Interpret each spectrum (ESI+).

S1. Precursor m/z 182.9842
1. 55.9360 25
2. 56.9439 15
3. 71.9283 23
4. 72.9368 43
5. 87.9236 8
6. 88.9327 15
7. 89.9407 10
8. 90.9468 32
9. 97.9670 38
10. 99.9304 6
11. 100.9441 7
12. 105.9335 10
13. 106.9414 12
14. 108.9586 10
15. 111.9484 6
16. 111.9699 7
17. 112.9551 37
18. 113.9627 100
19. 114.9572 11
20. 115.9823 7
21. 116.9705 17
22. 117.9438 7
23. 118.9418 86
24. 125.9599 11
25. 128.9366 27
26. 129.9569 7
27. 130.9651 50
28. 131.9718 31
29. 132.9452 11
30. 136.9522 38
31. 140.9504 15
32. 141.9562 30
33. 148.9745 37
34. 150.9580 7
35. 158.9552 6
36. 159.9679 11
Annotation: Likely inorganic or metal-containing ion. Retention 745 s.

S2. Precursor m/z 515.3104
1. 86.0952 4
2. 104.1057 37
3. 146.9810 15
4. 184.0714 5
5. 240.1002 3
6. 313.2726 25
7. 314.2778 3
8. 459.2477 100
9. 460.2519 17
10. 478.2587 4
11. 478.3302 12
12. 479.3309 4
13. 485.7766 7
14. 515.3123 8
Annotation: Ranked ion formulas (unconfirmed): C29H43N2O6+ (score 0.23, explains 65%). Mass differences fit C4H8 to 459.2477. Small ions: 104.1057 C5H14NO+. Retention 387 s.

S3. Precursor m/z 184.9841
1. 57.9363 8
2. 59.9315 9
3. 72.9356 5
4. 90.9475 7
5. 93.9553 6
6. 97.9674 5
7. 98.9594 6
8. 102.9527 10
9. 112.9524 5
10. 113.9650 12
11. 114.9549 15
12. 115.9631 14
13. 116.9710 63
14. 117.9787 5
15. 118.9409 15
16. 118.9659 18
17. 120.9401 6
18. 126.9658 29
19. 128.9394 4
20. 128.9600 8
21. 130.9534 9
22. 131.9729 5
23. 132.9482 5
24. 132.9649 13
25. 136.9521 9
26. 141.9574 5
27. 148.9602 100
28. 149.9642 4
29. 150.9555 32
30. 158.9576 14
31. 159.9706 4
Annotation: Likely inorganic or metal-containing ion. Retention 734 s.

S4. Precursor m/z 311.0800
1. 92.0487 7 [C6H6N+ (piece *c1ccc(N)cc1)]
2. 108.0432 37 [C6H6NO+]
3. 127.0485 3
4. 154.0592 10 [C6H8N3O2+ (piece *Nc1cc(OC)nc(OC)n1)]
5. 155.0677 4
6. 156.0100 36 [C6H6NO2S+ (piece *S(=O)(=O)c1ccc(N)cc1)]
7. 156.0755 100 [C6H10N3O2+ (piece *Nc1cc(OC)nc(OC)n1)]
8. 157.0787 8
9. 173.0566 10
10. 218.0212 10 [C6H8N3O4S+ (piece *S(=O)(=O)Nc1cc(OC)nc(OC)n1)]
11. 230.0799 4
12. 245.1008 8 [C12H13N4O2+ loss of H2O2S]
13. 311.0790 15 [C12H15N4O4S+ (precursor)]
Annotation: Likely Sulfadimethoxine, COc1cc(NS(=O)(=O)c2ccc(N)cc2)nc(OC)n1 (C12H14N4O4S, [M+H]+). Class: Benzene and substituted derivatives. Retention 231 s.
Structure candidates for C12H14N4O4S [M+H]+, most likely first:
- 0.79 Sulfadimethoxine, COc1cc(NS(=O)(=O)c2ccc(N)cc2)nc(OC)n1
- 0.09 sulphamoprine, COc1cc(OC)nc(NS(=O)(=O)c2ccc(N)cc2)n1
- 0.05 Sulfadoxine, COc1ncnc(NS(=O)(=O)c2ccc(N)cc2)c1OC
- 0.07 none of these

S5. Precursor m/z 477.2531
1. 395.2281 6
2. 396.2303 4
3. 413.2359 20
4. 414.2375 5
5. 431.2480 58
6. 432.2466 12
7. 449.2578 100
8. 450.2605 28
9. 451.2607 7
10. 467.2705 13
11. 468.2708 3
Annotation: Mass differences fit CO to 449.2578, CH2O2 + H2O to 413.2359. Retention 354 s.

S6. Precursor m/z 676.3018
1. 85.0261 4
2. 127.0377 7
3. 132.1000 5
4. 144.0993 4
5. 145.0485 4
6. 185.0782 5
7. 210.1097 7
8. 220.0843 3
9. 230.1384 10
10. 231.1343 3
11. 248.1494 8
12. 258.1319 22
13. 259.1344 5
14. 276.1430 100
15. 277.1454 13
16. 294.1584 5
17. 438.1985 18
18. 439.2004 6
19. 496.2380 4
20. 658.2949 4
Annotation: Ranked ion formulas (unconfirmed): C40H42N3O7+ (score 0.15, explains 93%). Retention 29 s.

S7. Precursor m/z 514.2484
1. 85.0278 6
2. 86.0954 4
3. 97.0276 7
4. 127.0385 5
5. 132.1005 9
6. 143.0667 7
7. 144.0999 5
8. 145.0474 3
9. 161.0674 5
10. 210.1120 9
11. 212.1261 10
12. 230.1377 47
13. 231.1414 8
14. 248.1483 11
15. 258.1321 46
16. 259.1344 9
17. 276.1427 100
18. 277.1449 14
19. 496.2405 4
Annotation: Small ions: 127.0385 C6H7O3+, 85.0278 C4H5O2+. Retention 31 s.

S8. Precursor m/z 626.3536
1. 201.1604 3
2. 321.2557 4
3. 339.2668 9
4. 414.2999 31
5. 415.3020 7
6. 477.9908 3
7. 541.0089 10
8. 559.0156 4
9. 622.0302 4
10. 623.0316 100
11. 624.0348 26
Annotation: Likely formula C32H51NO11 ([M+H]+, ion C32H52NO11+). Much of the strong signal is not assigned to this ion. Retention 264 s.

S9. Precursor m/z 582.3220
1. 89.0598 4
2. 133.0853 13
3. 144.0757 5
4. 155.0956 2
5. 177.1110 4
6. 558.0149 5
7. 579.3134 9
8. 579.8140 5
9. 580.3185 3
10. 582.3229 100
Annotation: Small ions: 133.0853 C6H13O3+, 89.0598 C4H9O2+. Retention 241 s.

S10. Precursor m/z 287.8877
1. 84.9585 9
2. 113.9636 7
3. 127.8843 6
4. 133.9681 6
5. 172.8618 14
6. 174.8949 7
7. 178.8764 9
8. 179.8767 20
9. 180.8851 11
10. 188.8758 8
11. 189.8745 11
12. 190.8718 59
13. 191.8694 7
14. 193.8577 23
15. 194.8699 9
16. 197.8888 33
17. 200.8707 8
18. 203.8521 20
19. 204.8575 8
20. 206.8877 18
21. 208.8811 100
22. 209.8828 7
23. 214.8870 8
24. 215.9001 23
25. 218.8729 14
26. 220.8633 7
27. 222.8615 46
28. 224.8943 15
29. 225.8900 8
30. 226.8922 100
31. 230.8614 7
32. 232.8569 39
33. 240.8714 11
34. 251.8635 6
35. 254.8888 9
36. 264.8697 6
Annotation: Likely inorganic or metal-containing ion. Retention 743 s.

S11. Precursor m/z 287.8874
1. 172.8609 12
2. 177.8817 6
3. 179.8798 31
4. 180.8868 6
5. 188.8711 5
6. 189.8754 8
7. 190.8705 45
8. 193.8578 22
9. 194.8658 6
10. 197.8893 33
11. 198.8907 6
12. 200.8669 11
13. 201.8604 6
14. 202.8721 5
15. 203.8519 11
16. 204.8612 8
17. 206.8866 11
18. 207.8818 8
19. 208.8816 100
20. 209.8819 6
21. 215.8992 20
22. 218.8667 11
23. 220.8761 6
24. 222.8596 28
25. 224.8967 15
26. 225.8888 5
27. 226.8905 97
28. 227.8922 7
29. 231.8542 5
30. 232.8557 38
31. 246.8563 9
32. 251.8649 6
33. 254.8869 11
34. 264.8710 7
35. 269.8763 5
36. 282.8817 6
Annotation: Likely inorganic or metal-containing ion. Retention 739 s.

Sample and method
Organism: Homo sapiens
Instrument: impact
Material: feces
Clinical group: Crohn's disease
Treatment: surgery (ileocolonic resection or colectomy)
Dataset: SEED Grants - IBD Fecal
Tags: GNPS, IBD, Fecal, Metabolomics
